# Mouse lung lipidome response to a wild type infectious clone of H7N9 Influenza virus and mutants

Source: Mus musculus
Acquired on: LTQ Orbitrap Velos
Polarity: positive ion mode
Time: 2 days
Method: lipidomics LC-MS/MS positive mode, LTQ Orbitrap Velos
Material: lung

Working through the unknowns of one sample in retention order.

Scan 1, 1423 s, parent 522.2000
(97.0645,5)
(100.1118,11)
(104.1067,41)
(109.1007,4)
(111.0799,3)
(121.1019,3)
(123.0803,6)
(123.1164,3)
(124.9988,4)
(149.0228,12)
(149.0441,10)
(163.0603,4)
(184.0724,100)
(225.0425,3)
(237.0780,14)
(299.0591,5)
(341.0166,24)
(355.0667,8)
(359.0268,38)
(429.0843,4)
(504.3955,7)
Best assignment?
Fragments with one fitting formula: 123.0803 C8H11O+, 104.1067 C5H14NO+, 100.1118 C6H14N+.

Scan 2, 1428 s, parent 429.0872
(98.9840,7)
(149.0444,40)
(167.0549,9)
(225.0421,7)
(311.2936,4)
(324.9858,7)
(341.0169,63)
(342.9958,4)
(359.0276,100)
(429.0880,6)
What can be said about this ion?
Reads as siloxane background ion.

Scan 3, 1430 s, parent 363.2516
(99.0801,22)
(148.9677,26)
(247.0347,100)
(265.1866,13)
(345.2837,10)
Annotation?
The ion is C22H35O4+. A better scan would help confirm this. Some main peaks are unassigned, so the spectrum may be mixed.

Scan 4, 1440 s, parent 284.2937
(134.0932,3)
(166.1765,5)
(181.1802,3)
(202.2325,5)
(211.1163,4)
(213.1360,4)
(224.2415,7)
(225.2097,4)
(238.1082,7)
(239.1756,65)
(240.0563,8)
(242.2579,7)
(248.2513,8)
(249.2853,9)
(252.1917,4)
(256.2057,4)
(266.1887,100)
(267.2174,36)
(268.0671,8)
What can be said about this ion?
Ion formula probably C18H38NO+. Some main peaks are unassigned, so the spectrum may be mixed.

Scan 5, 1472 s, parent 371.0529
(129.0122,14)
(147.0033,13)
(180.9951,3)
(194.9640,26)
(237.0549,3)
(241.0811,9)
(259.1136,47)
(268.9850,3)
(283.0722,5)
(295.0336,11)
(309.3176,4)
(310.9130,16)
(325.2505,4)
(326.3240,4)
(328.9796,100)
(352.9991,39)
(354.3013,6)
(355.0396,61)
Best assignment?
Reads as metal adduct ion. A better scan would help confirm this.

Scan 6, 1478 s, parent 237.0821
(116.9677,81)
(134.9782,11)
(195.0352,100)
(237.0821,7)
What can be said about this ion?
Reads as calcium adduct ion (CaC8H21O3S+).

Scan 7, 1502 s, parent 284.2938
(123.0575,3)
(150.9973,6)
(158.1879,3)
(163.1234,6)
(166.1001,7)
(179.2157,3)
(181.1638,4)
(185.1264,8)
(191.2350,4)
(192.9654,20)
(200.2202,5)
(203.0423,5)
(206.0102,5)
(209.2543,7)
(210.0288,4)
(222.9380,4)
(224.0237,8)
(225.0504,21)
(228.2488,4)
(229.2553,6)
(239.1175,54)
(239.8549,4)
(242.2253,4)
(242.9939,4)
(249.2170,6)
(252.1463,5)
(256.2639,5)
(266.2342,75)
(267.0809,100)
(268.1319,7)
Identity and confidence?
Ion formula probably C18H38NO+. Some main peaks are unassigned, so the spectrum may be mixed.

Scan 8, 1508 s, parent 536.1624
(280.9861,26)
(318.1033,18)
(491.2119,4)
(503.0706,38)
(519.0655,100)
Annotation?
Reads as siloxane background ion. A better scan would help confirm this.

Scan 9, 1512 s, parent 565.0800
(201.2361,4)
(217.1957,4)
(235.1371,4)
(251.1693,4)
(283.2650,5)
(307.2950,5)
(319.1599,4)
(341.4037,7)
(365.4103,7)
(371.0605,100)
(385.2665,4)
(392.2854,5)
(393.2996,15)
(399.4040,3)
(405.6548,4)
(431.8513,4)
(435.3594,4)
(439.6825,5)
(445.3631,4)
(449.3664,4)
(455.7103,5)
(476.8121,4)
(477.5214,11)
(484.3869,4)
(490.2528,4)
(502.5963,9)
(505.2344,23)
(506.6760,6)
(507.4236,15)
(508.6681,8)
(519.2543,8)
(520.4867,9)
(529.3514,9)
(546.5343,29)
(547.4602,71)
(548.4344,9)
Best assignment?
Tentatively dTDP-D-glucose, Cc1cn(C2CC(O)C(COP(=O)(O)OP(=O)(O)OC3OC(CO)C(O)C(O)C3O)O2)c(=O)[nH]c1=O or a related isomer (C16H26N2O16P2, [M+H]+).

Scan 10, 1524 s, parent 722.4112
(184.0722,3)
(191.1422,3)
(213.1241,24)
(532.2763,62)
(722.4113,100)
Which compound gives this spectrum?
Main product ions: 532.2763 C29H39N3NaO5+, 213.1241 C13H18NaO+, 184.0722 C10H11NNaO+. C42H57N3NaO6+; most likely C42H57N3O6 as [M+Na]+. No structure assigned. Likely class: Benzene and substituted derivatives.
Possible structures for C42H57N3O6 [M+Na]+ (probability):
Antioxidant TH-1790, Cc1cc(C(C)(C)C)c(O)c(C)c1Cn1c(=O)n(Cc2c(C)cc(C(C)(C)C)c(O)c2C)c(=O)n(Cc2c(C)cc(C(C)(C)C)c(O)c2C)c1=O (30%)
CCc1cc(Cn2c(=O)n(Cc3cc(CC)c(O)c(C(C)(C)C)c3)c(=O)n(Cc3cc(CC)c(O)c(C(C)(C)C)c3)c2=O)cc(C(C)(C)C)c1O (4%)
CC(C)c1cc(Cn2c(=O)n(Cc3cc(C(C)C)c(O)c(C(C)C)c3)c(=O)n(Cc3cc(C(C)C)c(O)c(C(C)C)c3)c2=O)cc(C(C)C)c1O (4%)
none of these (62%)

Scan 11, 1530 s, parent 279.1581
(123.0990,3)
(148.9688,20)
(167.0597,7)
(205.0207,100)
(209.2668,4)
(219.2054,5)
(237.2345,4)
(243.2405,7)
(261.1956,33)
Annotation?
The ion is C16H23O4+. A better scan would help confirm this. Some main peaks are unassigned, so the spectrum may be mixed.

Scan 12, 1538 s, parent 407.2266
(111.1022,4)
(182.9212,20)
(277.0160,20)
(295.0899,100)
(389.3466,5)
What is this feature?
The ion is C20H39O4S2+. A better scan would help confirm this. Some main peaks are unassigned, so the spectrum may be mixed.

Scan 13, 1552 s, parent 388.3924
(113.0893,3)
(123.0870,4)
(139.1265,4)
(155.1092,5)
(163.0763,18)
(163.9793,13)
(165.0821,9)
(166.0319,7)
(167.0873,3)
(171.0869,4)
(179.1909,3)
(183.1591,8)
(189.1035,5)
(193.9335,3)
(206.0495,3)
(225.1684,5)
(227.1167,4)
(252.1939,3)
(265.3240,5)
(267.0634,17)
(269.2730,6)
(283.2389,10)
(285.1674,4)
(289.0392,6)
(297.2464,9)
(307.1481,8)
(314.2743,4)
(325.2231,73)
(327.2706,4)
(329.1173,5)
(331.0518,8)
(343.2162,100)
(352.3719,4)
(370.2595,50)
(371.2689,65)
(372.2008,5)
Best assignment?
Ion formula probably C27H50N+. A better scan would help confirm this.

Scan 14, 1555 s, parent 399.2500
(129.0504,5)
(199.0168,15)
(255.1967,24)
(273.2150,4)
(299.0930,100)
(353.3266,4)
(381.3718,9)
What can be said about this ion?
The ion is C18H40O7P+. A better scan would help confirm this. Some main peaks are unassigned, so the spectrum may be mixed.

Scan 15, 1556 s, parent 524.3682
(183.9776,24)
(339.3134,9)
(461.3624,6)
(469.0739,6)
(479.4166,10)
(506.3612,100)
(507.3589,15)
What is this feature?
Ion formula probably C26H55NO7P+.
